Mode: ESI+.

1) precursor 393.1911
	75.9549 : 16
	79.0538 : 19
	81.0700 : 42 <C6H9+>
	91.0542 : 36
	93.0701 : 50 <C7H9+>
	95.0491 : 27
	95.0856 : 71 <C7H11+>
	105.0699 : 113 <C8H9+>
	107.0854 : 96 <C8H11+>
	109.0650 : 21
	110.8974 : 22
	121.1012 : 60 <C9H13+>
	123.0441 : 25
	123.1166 : 28
	133.1010 : 173 <C10H13+>
	151.0389 : 241 <C8H7O3+>
	151.1117 : 84 <C10H15O+>
	165.0546 : 999 <C9H9O3+>
	193.0501 : 19
	333.9438 : 20
Result: Tentative composition C21H29O7+. It comes off at 3.1 min.

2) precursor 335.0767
	125.0596 : 43 <C7H9O2+>
	139.0389 : 234 <C7H7O3+>
	163.0390 : 436 <C9H7O3+>
	164.0463 : 65
	167.0339 : 999 <C8H7O4+>
	181.0496 : 138 <C9H9O4+>
	195.0297 : 26
	209.0443 : 204 <C10H9O5+>
	219.0284 : 35
	243.0641 : 60
	261.0760 : 357 <C14H13O5+ loss of C2H2O3>
	271.0594 : 51 <C15H11O5+ loss of CH2O2 + H2O>
	289.0703 : 403 <C15H13O6+ loss of CH2O2>
	311.8627 : 33
	317.0652 : 101 <C16H13O7+ loss of H2O>
	335.0737 : 71 <C16H15O8+ (precursor)>
Result: [M+H]+ of C16H14O8; a weak lead is Cc1c(O)cc2c(c1O)C(=O)C(O)C(c1cc(O)c(O)c(O)c1)O2 or something close to it. Likely class: Flavonoids. It comes off at 1.9 min.
Possible structures for C16H14O8 [M+H]+ (probability): Cc1c(O)cc2c(c1O)C(=O)C(O)C(c1cc(O)c(O)c(O)c1)O2 (0.26); COc1cc(O)c2c(c1)OC(c1cc(O)c(O)c(O)c1)C(O)C2=O (0.05); none of these (0.69)

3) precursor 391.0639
	53.9258 : 34
	57.0703 : 49 <C4H9+>
	64.8840 : 42
	113.0894 : 46
	119.0494 : 52 <C8H7O+>
	147.0443 : 641 <C9H7O2+>
	149.0233 : 217 <C8H5O3+>
	169.0264 : 137 <C9H6NaO2+>
	180.9700 : 48
	245.0272 : 999 <C7H10NaO8+>
	293.1128 : 62
	363.0982 : 48
	391.0627 : 61 <C16H16NaO10+ (precursor)>
Result: Likely COC(=O)C(O)(CC(=O)O)C(OC(=O)C=Cc1ccc(O)cc1)C(=O)O or a close isomer (C16H16O10, [M+Na]+). It comes off at 1.1 min.
Possible structures for C16H16O10 [M+Na]+ (probability): COC(=O)C(O)(CC(=O)O)C(OC(=O)C=Cc1ccc(O)cc1)C(=O)O (0.26); none of these (0.74)

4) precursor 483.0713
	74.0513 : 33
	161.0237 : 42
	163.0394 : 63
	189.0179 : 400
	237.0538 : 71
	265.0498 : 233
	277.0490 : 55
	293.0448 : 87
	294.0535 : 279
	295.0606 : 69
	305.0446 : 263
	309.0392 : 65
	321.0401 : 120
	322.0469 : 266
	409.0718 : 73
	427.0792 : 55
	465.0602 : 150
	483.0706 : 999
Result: Mass differences fit H2O to 465.0602, C2H2O3 to 409.0718. It comes off at 4.1 min.

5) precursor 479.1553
	69.0338 : 57 <C4H5O+>
	70.9660 : 21
	81.0339 : 55 <C5H5O+>
	82.0512 : 28
	85.0287 : 30
	97.0284 : 36
	99.0442 : 26
	103.0390 : 38
	107.0491 : 999 <C7H7O+>
	109.0283 : 119 <C6H5O2+>
	121.0651 : 28
	122.8530 : 28
	127.0389 : 110 <C6H7O3+>
	149.0596 : 119 <C9H9O2+>
	151.0389 : 51 <C8H7O3+>
	169.0494 : 78 <C8H9O4+>
	187.0596 : 92 <C8H11O5+>
	193.0495 : 88 <C10H9O4+>
	211.0601 : 55 <C10H11O5+>
	217.0478 : 41
	235.0605 : 70 <C12H11O5+>
	259.0605 : 45 <C14H11O5+>
	272.1643 : 464
	274.1788 : 88
	275.0906 : 191 <C15H15O5+>
	277.0688 : 41
	317.1000 : 40
	365.1005 : 52
	415.0842 : 31
Result: Likely CC(=O)OCC1OC(Oc2cc(O)cc(O)c2C(=O)CCc2ccc(O)cc2)C(O)C(O)C1O or a close isomer (C23H26O11, [M+H]+). It comes off at 3.6 min.
Possible structures for C23H26O11 [M+H]+ (probability): CC(=O)OCC1OC(Oc2cc(O)cc(O)c2C(=O)CCc2ccc(O)cc2)C(O)C(O)C1O (0.35); CC(=O)OCC1OC(Oc2cc(O)c(C(=O)CCc3ccc(O)cc3)c(O)c2)C(O)C(O)C1O (0.23); none of these (0.42)

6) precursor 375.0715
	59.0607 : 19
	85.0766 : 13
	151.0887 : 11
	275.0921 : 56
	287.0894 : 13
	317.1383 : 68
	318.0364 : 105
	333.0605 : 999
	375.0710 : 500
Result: Mass differences fit C2H2O to 333.0605. Candidate ion formulas, none certain: C16H15ClF3N2O3+ (84% of fragment height). It comes off at 3.7 min.

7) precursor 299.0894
	137.0232 : 125 <C7H5O3+>
	153.0180 : 87 <C7H5O4+>
	227.0318 : 449 <C11H8NaO4+ loss of C4H8O>
	299.0893 : 999 <C15H16NaO5+ (precursor)>
Result: C15H16NaO5+; most likely C15H16O5 as [M+Na]+. No structure assigned. It comes off at 1.1 min.

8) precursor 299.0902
	158.1842 : 30
	160.2067 : 28
	227.0121 : 33
	227.0307 : 180
	231.0084 : 27
	234.9517 : 27
	238.0619 : 114 <C15H10O3+•>
	266.0579 : 255 <C16H10O4+•>
	284.0675 : 212 <C16H12O5+•>
	299.0904 : 999 <C17H15O5+ (precursor)>
Result: [M+H]+ of C17H14O5; best candidate, uncertain: 5-hydroxy-6,7-dimethoxyflavone, COc1cc2oc(-c3ccccc3)cc(=O)c2c(O)c1OC. It comes off at 5.3 min.
Possible structures for C17H14O5 [M+H]+ (probability): 5-hydroxy-6,7-dimethoxyflavone, COc1cc2oc(-c3ccccc3)cc(=O)c2c(O)c1OC (0.53); COc1cc2oc(-c3ccccc3)cc(=O)c2c(OC)c1O (0.03); none of these (0.44)

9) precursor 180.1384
	60.0813 : 157 <C3H10N+ protonated trimethylamine>
	61.0111 : 19
	71.9294 : 15
	72.9376 : 13
	90.9478 : 32
	93.0700 : 18
	103.0541 : 10
	105.9170 : 15
	107.0000 : 14
	116.0051 : 26
	118.0015 : 21
	118.9248 : 12
	121.0649 : 999 <C8H9O+ from *CCc1ccc(O)cc1>
	124.9355 : 13
	137.9711 : 10
	180.1384 : 444 <C11H18NO+ (precursor)>
Result: [M]+ of C11H18NO, probably Candicine, C[N+](C)(C)CCc1ccc(O)cc1. It comes off at 0.6 min.
Possible structures for C11H18NO [M]+ (probability): Candicine, C[N+](C)(C)CCc1ccc(O)cc1 (0.88); none of these (0.12)

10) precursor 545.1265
	54.0561 : 45
	88.0699 : 49
	116.1101 : 52
	185.0427 : 76 <C6H10NaO5+>
	368.0475 : 108
	383.0735 : 999 <C18H16NaO8+>
	391.2463 : 53
	545.1262 : 517 <C24H26NaO13+ (precursor)>
Result: [M+Na]+ of C24H26O13; a weak lead is Iridin, COc1cc(-c2coc3cc(OC4OC(CO)C(O)C(O)C4O)c(OC)c(O)c3c2=O)cc(O)c1OC or something close to it. It comes off at 2.8 min.
Possible structures for C24H26O13 [M+Na]+ (probability): Iridin, COc1cc(-c2coc3cc(OC4OC(CO)C(O)C(O)C4O)c(OC)c(O)c3c2=O)cc(O)c1OC (0.48); Centaurein, COc1ccc(-c2oc3cc(OC4OC(CO)C(O)C(O)C4O)c(OC)c(O)c3c(=O)c2OC)cc1O (0.06); COc1cc(OC)c(-c2coc3cc(OC4OC(CO)C(O)C(O)C4O)c(OC)c(O)c3c2=O)cc1O (0.05); Tridaxidone, COc1ccc(-c2oc3cc(OC4OC(CO)C(O)C(O)C4O)c(OC)c(O)c3c(=O)c2OC)c(O)c1 (0.03); none of these (0.38)

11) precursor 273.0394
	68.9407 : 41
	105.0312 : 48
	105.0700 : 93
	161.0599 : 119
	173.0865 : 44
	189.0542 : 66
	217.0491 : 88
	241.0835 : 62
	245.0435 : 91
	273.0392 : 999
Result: Ion formula C14H9O6+; adduct and structure open. It comes off at 3.9 min.

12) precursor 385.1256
	95.9312 : 43
	189.0544 : 519 <C11H9O3+>
	231.1018 : 157 <C14H15O3+>
	299.0893 : 54 <C15H16NaO5+ loss of C4H6O2>
	385.1257 : 999 <C19H22NaO7+ (precursor)>
Result: Tentative composition C19H22NaO7+. It comes off at 4.6 min.

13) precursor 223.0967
	57.0339 : 89 <C3H5O+>
	67.0546 : 199 <C5H7+>
	69.0338 : 68 <C4H5O+>
	79.0545 : 81 <C6H7+>
	81.0336 : 98 <C5H5O+>
	83.0493 : 61 <C5H7O+>
	91.0542 : 94 <C7H7+>
	93.0699 : 62 <C7H9+>
	95.0128 : 139 <C5H3O2+>
	95.0492 : 999 <C6H7O+>
	97.0285 : 267 <C5H5O2+>
	97.0647 : 130 <C6H9O+>
	107.0494 : 274 <C7H7O+>
	109.0283 : 68 <C6H5O2+>
	109.0649 : 547 <C7H9O+>
	111.0442 : 50 <C6H7O2+>
	117.0697 : 176 <C9H9+>
	119.0492 : 66 <C8H7O+>
	121.0649 : 60 <C8H9O+>
	127.0391 : 53 <C6H7O3+ loss of C6H8O>
	131.0855 : 89 <C10H11+ loss of C2H4O4>
	135.0442 : 93 <C8H7O2+ loss of C4H8O2>
	135.0807 : 117 <C9H11O+ loss of C3H4O3>
	137.0596 : 88 <C8H9O2+ loss of C4H6O2>
	145.0650 : 168 <C10H9O+ loss of C2H6O3>
	149.0966 : 49 <C10H13O+ loss of C2H2O3>
	159.0805 : 132 <C11H11O+ loss of CH2O2 + H2O>
	162.0310 : 103 <C9H6O3+•>
	163.0391 : 262 <C9H7O3+ loss of C3H8O>
	163.0753 : 177 <C10H11O2+ loss of C2H4O2>
	177.0911 : 223 <C11H13O2+ loss of CH2O2>
	190.0259 : 379
	205.0858 : 163 <C12H13O3+ loss of H2O>
	207.0286 : 75
	208.0368 : 455
	223.0962 : 84 <C12H15O4+ (precursor)>
Result: C12H15O4+; most likely C12H14O4 as [M+H]+. No structure assigned. It comes off at 1.3 min.

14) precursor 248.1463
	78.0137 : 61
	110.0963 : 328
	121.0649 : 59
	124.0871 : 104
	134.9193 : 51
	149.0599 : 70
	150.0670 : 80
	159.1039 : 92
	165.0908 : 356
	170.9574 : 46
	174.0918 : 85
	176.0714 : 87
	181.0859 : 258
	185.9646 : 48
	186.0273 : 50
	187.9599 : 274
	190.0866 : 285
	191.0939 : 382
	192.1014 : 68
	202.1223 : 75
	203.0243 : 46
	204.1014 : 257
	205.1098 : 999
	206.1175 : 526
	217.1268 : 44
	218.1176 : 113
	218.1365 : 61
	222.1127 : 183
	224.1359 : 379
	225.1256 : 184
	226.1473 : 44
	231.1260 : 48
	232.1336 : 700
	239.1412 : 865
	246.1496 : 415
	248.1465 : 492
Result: Low-mass fragments fit 110.0963 C7H12N+. It comes off at 0.8 min.

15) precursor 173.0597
	52.9655 : 29
	91.0542 : 49 <C7H7+ loss of C4H2O2>
	100.0240 : 38
	115.0541 : 92 <C9H7+ loss of C2H2O2>
	117.0699 : 184 <C9H9+ loss of C2O2>
	122.0192 : 157
	128.0619 : 144 <C10H8+•>
	129.0698 : 60 <C10H9+ loss of CO2>
	132.0031 : 51
	145.0651 : 175 <C10H9O+ loss of CO>
	150.0141 : 271
	163.0750 : 84
	173.0597 : 999 <C11H9O2+ (precursor)>
Result: Ion formula C11H9O2+; adduct and structure open. It comes off at 4.6 min.

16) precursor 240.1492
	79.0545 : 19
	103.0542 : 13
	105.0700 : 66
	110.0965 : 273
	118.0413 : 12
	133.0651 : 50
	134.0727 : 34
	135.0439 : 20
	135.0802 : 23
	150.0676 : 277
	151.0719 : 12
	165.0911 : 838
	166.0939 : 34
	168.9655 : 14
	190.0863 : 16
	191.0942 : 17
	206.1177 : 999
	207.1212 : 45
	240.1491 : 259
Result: Low-mass fragments fit 105.0700 C8H9+. It comes off at 1.1 min.

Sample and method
Acquired on: Q Exactive
Preparation in this study: Natural product library plates analysed by LC-MS/MS, Q Exactive, positive ionisation mode.
Method: Q Exactive, positive mode
Material: natural product library plate
Project: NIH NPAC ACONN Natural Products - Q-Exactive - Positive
Keywords: Natural Products
Accession: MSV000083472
